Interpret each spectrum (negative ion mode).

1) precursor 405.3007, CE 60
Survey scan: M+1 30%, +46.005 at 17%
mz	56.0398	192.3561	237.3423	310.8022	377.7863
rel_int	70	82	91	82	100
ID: Ion formula probably C25H41O4-. Much of the strong signal is not assigned to this ion. Elutes at 8.4 min.

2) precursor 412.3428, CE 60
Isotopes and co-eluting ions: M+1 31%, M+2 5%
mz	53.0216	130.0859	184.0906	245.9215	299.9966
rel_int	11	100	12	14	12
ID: Ion formula probably C24H46NO4-. Elutes at 9.4 min.

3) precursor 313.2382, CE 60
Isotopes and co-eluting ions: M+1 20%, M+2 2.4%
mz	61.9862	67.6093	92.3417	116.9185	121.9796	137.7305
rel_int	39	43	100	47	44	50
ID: Ion formula C18H33O4-; adduct and structure open. Much of the strong signal is not assigned to this ion. Elutes at 8.5 min.

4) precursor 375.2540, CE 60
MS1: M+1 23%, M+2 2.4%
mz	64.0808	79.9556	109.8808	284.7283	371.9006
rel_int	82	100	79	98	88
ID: Ion formula probably C23H35O4-. Much of the strong signal is not assigned to this ion. Elutes at 8.5 min.

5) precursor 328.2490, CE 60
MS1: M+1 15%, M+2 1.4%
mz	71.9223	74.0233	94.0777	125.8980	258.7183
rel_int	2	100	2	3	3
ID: Likely formula C18H35NO4 ([M-H]-, ion C18H34NO4-). Elutes at 8.5 min.

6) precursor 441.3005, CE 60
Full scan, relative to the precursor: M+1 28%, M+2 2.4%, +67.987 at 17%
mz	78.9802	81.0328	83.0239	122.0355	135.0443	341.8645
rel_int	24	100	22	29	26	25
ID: Ion formula probably C28H41O4-. Much of the strong signal is not assigned to this ion. Elutes at 9.2 min.

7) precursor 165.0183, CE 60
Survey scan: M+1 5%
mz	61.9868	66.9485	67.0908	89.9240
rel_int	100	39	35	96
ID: Likely inorganic or metal-containing ion. Estimated probability 0.65. Elutes at 8.7 min.

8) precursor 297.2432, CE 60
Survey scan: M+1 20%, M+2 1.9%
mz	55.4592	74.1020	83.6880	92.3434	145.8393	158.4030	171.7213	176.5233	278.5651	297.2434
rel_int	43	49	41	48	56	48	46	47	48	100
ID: Ion formula C18H33O3-; adduct and structure open. This scan alone may not settle the call. Much of the strong signal is not assigned to this ion. Elutes at 8.5 min.

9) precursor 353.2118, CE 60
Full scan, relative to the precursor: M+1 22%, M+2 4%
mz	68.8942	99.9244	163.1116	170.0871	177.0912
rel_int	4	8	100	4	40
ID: Likely formula C23H30O3 ([M-H]-, ion C23H29O3-). Elutes at 9.4 min.

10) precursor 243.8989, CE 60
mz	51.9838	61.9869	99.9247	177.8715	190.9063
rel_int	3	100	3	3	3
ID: Likely inorganic or metal-containing ion. Estimated probability 0.65. Elutes at 9.6 min.

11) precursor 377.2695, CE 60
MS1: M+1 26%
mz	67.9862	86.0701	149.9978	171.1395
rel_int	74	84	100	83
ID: Ion formula C23H37O4-; adduct and structure open. Much of the strong signal is not assigned to this ion. Elutes at 9.1 min.

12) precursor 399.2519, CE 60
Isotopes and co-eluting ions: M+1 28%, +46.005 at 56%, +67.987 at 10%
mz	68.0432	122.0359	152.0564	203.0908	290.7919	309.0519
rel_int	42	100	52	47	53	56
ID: Ion formula C23H36NaO4-; adduct and structure open. This ion alone may not settle the call. Much of the strong signal is not assigned to this ion. Elutes at 8.9 min.

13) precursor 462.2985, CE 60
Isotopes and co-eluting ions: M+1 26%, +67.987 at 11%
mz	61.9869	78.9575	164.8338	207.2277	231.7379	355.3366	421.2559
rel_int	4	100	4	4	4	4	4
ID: Ion formula probably C23H45NO6P-. This scan alone may not settle the call. Much of the strong signal is not assigned to this ion. Elutes at 8.6 min.

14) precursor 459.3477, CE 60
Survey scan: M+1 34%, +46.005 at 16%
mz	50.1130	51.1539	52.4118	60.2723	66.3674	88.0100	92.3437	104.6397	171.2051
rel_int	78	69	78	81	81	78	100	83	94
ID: Ion formula probably C29H47O4-. This ion alone may not settle the call. Much of the strong signal is not assigned to this ion. Elutes at 9.2 min.

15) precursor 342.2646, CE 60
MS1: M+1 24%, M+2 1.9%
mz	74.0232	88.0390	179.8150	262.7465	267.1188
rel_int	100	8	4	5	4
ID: Ion formula probably C19H36NO4-. Much of the strong signal is not assigned to this ion. Elutes at 9.1 min.

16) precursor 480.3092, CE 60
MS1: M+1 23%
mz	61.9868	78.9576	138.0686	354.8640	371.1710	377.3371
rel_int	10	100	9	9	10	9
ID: Ion formula probably C23H47NO7P-. Elutes at 9.3 min.

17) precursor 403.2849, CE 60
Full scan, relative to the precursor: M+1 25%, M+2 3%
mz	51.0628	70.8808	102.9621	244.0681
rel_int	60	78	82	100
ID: Ion formula probably C25H39O4-. This ion alone may not settle the call. Much of the strong signal is not assigned to this ion. Elutes at 9.3 min.

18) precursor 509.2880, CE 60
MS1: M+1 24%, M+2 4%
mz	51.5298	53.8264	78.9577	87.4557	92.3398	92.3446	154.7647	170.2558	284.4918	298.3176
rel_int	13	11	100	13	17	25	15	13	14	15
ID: Ion formula probably C24H46O9P-. This scan alone may not settle the call. Much of the strong signal is not assigned to this ion. Elutes at 9.0 min.

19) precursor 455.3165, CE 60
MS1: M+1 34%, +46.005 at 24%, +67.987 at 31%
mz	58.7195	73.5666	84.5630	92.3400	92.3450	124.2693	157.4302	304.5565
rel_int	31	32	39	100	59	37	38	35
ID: Ion formula probably C29H43O4-. This ion alone may not settle the call. Much of the strong signal is not assigned to this ion. Elutes at 8.6 min.

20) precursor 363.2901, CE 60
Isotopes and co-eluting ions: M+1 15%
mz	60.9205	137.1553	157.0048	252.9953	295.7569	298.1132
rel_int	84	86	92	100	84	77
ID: Ion formula probably C23H39O3-. Much of the strong signal is not assigned to this ion. Elutes at 9.4 min.

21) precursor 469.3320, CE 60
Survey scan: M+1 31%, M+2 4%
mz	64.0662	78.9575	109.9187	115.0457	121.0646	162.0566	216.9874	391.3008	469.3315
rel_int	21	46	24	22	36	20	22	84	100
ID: Ion formula probably C30H45O4-. Elutes at 9.7 min.

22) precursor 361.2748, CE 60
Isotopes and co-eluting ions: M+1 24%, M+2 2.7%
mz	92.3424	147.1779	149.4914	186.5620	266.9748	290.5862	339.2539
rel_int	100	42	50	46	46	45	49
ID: Ion formula probably C23H37O3-. This ion alone may not settle the call. Much of the strong signal is not assigned to this ion. Elutes at 9.0 min.

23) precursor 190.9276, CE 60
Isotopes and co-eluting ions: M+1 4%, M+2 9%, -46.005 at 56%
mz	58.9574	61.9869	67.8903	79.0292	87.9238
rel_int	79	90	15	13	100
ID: Likely inorganic or metal-containing ion. Estimated probability 0.80. Elutes at 8.5 min.

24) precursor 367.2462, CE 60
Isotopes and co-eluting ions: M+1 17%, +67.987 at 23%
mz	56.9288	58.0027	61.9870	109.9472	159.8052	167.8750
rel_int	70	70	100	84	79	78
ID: Ion formula probably C19H36NaO5-. This ion alone may not settle the call. Much of the strong signal is not assigned to this ion. Elutes at 9.1 min.

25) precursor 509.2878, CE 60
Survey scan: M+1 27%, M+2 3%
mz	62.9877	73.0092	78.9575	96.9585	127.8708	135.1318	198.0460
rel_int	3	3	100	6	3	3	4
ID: Ion formula probably C24H46O9P-. Much of the strong signal is not assigned to this ion. Elutes at 8.6 min.

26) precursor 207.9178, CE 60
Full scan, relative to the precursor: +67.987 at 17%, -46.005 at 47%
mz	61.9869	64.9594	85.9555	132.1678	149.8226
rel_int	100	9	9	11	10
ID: Likely inorganic or metal-containing ion. Estimated probability 0.65. Elutes at 8.4 min.

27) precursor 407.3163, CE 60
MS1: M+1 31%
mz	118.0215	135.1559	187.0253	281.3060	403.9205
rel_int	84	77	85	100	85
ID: Ion formula probably C25H43O4-. This scan alone may not settle the call. Much of the strong signal is not assigned to this ion. Elutes at 8.6 min.

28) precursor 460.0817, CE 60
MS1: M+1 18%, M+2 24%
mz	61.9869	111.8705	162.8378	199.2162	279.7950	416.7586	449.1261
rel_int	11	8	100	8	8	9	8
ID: Likely inorganic or metal-containing ion. Estimated probability 0.65. Elutes at 8.6 min.

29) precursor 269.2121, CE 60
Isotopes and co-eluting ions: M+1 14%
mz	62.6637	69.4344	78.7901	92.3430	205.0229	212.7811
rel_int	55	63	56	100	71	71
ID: Ion formula probably C16H29O3-. This scan alone may not settle the call. Much of the strong signal is not assigned to this ion. Elutes at 9.2 min.

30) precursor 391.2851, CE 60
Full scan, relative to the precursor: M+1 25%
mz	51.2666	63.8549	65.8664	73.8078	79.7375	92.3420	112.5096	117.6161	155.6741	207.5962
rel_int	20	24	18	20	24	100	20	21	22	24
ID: Ion formula probably C24H39O4-. This scan alone may not settle the call. Much of the strong signal is not assigned to this ion. Elutes at 9.5 min.

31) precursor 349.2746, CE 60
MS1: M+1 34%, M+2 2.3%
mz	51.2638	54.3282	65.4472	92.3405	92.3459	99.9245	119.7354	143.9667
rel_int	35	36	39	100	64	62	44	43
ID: Ion formula probably C22H37O3-. This scan alone may not settle the call. Much of the strong signal is not assigned to this ion. Elutes at 8.9 min.

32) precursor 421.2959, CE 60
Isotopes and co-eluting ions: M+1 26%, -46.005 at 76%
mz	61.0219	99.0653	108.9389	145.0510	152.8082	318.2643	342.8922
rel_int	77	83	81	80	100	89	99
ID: Ion formula probably C25H41O5-. Much of the strong signal is not assigned to this ion. Elutes at 9.2 min.

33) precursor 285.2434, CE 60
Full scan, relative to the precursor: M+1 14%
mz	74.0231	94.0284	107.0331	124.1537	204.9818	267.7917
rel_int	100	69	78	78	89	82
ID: Ion formula probably C17H33O3-. Much of the strong signal is not assigned to this ion. Elutes at 8.7 min.

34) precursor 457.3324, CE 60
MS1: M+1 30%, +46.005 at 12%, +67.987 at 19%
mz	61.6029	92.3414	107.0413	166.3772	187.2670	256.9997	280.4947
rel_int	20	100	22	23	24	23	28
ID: Ion formula probably C29H45O4-. This scan alone may not settle the call. Much of the strong signal is not assigned to this ion. Elutes at 8.9 min.

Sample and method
Sample origin: Rattus norvegicus
MS platform: Thermo Q Exactive Orbitrap
Preparation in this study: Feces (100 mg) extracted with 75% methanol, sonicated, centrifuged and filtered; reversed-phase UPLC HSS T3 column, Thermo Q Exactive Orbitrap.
Time: 2 weeks
Material: feces
Health: CCl4-induced liver fibrosis
Dose: 100 mg/kg body weight
This injection: concentration: 100 mg/kg (body weight)
Data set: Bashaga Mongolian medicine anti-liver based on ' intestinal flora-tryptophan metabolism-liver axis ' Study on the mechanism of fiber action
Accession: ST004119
